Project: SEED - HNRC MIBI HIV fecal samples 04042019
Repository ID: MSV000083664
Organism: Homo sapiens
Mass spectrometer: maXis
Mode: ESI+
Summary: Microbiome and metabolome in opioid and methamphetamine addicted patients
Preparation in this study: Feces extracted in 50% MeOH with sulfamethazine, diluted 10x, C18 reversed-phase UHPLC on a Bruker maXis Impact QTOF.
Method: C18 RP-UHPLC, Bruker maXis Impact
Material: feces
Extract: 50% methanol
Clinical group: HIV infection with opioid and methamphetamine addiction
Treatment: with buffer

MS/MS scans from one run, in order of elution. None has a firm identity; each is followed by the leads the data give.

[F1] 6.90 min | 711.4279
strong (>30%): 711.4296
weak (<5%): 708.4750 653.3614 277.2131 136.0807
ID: Ion formula C36H64NaO12+; adduct and structure open. This ion alone may not settle the call.

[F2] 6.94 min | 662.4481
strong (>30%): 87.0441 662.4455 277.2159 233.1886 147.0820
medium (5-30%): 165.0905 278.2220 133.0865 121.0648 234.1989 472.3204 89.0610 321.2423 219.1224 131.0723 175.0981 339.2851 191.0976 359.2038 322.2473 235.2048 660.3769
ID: Fragments with one fitting formula: 89.0610 C4H9O2+, 87.0441 C4H7O2+.

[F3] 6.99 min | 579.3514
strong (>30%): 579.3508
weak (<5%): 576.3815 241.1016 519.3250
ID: Ion formula C30H52NaO9+; adduct and structure open. This ion alone may not settle the call.

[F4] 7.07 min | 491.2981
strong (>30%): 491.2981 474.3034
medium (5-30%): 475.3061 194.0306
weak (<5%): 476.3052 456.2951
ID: Tentative composition C26H44NaO7+. This scan alone may not settle the call.

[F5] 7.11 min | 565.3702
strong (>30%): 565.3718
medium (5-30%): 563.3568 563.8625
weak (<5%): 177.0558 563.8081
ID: Tentative composition C30H54NaO8+. This scan alone may not settle the call.

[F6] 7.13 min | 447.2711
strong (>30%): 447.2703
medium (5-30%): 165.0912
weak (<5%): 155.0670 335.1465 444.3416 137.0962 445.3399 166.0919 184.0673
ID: Tentative composition C24H40NaO6+. This scan alone may not settle the call. (p = 0.86)

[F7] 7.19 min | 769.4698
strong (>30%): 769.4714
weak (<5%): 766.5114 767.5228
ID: Ion formula C39H70NaO13+; adduct and structure open. This ion alone may not settle the call.

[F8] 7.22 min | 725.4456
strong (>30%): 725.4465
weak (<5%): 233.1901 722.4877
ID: Likely formula C37H66O12 ([M+Na]+, ion C37H66NaO12+). This ion alone may not settle the call. (p = 0.83)

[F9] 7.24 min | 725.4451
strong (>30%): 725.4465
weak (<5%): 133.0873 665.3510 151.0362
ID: Likely formula C37H66O12 ([M+Na]+, ion C37H66NaO12+). This ion alone may not settle the call. (p = 0.80)

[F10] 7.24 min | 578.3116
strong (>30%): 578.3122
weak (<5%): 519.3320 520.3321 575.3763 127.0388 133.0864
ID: Tentative composition C29H49NNaO7S+. This ion alone may not settle the call. (p = 0.60)

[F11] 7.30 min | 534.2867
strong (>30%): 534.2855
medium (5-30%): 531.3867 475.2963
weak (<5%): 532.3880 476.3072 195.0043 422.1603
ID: Tentative composition C27H45NNaO6S+. This scan alone may not settle the call.

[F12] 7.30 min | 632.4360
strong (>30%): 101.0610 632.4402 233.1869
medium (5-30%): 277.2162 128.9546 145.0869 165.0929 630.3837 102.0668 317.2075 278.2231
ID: Assigned ions: 277.2162 C18H29O2+, 101.0610 C5H9O2+. Tentatively CCCCCCCCc1ccc(OCCOCCOCCOCCOCCOCCOCCOCCC(=O)OCC)cc1 or a related isomer (C33H58O10, [M+NH4]+). (p = 0.51).
Structure candidates for C33H58O10 [M+NH4]+, most likely first: CCC(=O)OCCOCCOCCOCCOCCOCCOCCOCCOc1ccc(C(C)(C)CC(C)(C)C)cc1 (in silico) 0.08; CCCCCCCCc1ccc(OCCOCCOCCOCCOCCOCCOCCOCCC(=O)OCC)cc1 0.03; something else 0.89

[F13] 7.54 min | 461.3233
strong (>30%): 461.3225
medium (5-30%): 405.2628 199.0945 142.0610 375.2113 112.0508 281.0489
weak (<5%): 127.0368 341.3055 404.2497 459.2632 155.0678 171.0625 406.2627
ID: Mass differences fit C4H8 to 405.2628. Assigned ions: 405.2628 C22H38NaO5+, 341.3055 C21H41O3+, 199.0945 C8H16NaO4+, 171.0625 C6H12NaO4+, 155.0678 C6H12NaO3+, 127.0368 C4H8NaO3+. Likely formula C26H46O5 ([M+Na]+, ion C26H46NaO5+). Class: Benzene and substituted derivatives. (p = 0.87)

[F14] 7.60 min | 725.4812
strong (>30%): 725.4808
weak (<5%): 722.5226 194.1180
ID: Tentative composition C38H70NaO11+. This ion alone may not settle the call.

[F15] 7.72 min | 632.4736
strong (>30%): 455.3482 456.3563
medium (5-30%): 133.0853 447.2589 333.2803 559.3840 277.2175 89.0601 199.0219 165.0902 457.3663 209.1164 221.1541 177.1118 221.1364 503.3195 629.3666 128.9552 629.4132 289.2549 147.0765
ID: Ion formula C34H66NO9+; adduct and structure open. This scan alone may not settle the call.
